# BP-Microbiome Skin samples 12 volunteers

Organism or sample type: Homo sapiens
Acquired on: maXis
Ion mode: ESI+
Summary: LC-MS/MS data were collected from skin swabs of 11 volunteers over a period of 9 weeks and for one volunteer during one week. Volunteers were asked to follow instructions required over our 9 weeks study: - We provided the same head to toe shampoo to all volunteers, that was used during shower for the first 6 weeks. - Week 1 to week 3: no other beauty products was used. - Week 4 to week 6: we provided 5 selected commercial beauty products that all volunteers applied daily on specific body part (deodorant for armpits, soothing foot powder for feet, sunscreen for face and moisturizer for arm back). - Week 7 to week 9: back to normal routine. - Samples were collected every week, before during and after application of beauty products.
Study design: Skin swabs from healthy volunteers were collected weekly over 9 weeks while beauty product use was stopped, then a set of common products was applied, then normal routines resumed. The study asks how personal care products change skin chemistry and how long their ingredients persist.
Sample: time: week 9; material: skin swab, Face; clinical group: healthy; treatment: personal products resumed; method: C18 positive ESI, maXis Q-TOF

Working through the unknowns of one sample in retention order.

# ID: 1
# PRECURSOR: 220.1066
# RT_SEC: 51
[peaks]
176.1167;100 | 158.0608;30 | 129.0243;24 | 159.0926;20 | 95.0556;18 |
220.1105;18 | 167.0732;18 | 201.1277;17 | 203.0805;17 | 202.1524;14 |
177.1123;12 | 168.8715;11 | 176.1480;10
Formula candidates: C11H14N3O2+, score 0.71. The first would be C11H13N3O2 as [M+H]+. Assuming C11H14N3O2+: fragment formulas: 203.0805 C11H11N2O2+, 176.1167 C10H14N3+, 159.0926 C10H11N2+, 158.0608 C10H8NO+. Mass differences fit NH3 to 203.0805, CO2 to 176.1167.

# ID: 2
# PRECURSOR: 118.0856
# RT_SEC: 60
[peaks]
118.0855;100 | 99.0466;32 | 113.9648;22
Best ion formula, uncertain: C5H12NO2+. A better scan would help confirm this.

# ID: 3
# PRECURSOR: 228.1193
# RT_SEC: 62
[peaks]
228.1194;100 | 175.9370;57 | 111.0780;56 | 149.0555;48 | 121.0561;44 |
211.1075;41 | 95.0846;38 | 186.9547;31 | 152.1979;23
Composition C9H19NNaO4+; not identified further. This ion alone may not settle the call.

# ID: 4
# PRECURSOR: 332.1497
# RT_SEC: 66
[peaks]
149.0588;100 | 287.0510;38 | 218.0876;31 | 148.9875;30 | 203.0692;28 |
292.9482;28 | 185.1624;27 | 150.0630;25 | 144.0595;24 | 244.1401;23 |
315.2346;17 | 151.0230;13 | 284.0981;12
Best ion formula, uncertain: C18H22NO5+. Much of the strong signal is not assigned to this ion.

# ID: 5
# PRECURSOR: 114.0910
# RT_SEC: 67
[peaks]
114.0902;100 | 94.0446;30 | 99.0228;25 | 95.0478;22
Best ion formula, uncertain: C6H12NO+.

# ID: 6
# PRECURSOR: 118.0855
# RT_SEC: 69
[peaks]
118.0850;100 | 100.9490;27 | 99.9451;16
Best ion formula, uncertain: C5H12NO2+. A better scan would help confirm this.

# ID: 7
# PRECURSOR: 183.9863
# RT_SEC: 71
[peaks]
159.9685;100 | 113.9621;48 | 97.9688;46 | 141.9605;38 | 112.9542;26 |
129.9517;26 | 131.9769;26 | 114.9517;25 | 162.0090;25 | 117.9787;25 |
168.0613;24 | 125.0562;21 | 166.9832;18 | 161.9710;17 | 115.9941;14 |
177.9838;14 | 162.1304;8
Reads as inorganic or metal-containing ion.

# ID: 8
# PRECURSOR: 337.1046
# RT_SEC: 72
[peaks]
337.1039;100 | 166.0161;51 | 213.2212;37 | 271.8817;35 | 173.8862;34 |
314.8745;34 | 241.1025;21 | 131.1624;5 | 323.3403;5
Best ion formula, uncertain: C18H18NaO5+. This ion alone may not settle the call. Much of the strong signal is not assigned to this ion.

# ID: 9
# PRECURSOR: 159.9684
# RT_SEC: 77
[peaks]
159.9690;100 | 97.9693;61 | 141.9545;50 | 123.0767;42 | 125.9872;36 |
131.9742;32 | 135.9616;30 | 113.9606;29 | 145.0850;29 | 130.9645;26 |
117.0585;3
Best ion formula, uncertain: C4H2NO4S+. A better scan would help confirm this.

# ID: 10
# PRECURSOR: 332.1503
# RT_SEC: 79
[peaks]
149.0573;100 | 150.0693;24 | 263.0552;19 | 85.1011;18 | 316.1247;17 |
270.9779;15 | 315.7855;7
Composition C18H22NO5+; not identified further. A better scan would help confirm this. Much of the strong signal is not assigned to this ion.

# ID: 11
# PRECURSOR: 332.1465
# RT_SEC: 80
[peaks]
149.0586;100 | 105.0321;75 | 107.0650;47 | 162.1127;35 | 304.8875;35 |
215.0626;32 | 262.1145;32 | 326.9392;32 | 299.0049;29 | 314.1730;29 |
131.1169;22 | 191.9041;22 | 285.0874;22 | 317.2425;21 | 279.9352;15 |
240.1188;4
Best ion formula, uncertain: C18H22NO5+. A better scan would help confirm this. Much of the strong signal is not assigned to this ion.

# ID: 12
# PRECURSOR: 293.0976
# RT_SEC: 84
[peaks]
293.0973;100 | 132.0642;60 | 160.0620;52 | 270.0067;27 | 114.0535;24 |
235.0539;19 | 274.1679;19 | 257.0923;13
Tentatively EDTA, O=C(O)CN(CCN(CC(=O)O)CC(=O)O)CC(=O)O (C10H16N2O8, [M+H]+). Likely class: Carboxylic acids and derivatives.
Peaks:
  114.0535 = C5H8NO2+
  132.0642 = C5H10NO3+
  235.0539 = C7H11N2O7+ (loss of C3H6O)
  293.0973 = C10H17N2O8+ precursor
Structure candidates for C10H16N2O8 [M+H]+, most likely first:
  EDTA, O=C(O)CN(CCN(CC(=O)O)CC(=O)O)CC(=O)O (69%)
  not listed (31%)

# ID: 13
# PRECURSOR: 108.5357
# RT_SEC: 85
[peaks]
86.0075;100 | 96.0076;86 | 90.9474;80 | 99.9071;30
Reads as inorganic or metal-containing ion. A better scan would help confirm this.

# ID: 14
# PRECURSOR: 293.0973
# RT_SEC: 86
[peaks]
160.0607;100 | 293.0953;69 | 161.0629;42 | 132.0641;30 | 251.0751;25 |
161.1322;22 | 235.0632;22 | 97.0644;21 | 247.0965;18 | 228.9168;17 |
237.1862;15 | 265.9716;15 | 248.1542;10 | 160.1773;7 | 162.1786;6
Likely EDTA, O=C(O)CN(CCN(CC(=O)O)CC(=O)O)CC(=O)O (C10H16N2O8, [M+H]+). Likely class: Carboxylic acids and derivatives.
Peaks:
  97.0644 = C6H9O+
  132.0641 = C5H10NO3+
  160.0607 = C6H10NO4+
  251.0751 = C9H15O8+ (loss of CH2N2)
  293.0953 = C10H17N2O8+ precursor
Structure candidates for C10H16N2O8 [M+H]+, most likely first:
  EDTA, O=C(O)CN(CCN(CC(=O)O)CC(=O)O)CC(=O)O (84%)
  EDDS, O=C(O)CC(NCCNC(CC(=O)O)C(=O)O)C(=O)O (4%)
  not listed (12%)

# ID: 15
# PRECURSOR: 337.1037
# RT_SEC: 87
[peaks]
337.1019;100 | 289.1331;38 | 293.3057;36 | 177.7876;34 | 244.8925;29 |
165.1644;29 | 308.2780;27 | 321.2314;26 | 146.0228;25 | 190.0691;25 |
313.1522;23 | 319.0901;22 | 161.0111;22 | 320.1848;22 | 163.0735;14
Best ion formula, uncertain: C18H18NaO5+. This ion alone may not settle the call. Much of the strong signal is not assigned to this ion.

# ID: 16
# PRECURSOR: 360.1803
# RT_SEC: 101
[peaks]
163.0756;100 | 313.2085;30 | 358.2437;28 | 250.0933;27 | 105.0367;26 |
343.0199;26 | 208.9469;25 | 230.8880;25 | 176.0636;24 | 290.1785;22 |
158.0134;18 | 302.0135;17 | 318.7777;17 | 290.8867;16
Best ion formula, uncertain: C20H26NO5+. A better scan would help confirm this. Much of the strong signal is not assigned to this ion.
